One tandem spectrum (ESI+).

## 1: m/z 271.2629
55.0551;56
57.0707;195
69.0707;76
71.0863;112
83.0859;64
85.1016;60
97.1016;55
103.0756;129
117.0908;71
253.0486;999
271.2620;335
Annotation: Fragments: 103.0756 C5H11O2+, 57.0707 C4H9+. Ion C17H35O2+, likely [M+H]+ of C17H34O2; structure open. Some main peaks are unassigned, so the spectrum may be mixed. Retention time: 43.3 min.

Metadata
Source: Streptomyces coelicolor
Mass spectrometer: Diones UltiMate 3000
Preparation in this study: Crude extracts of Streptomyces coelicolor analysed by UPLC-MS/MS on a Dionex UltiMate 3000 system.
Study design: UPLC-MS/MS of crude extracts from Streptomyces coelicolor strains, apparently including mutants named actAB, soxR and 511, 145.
Dataset: Streptomyces data August 2019
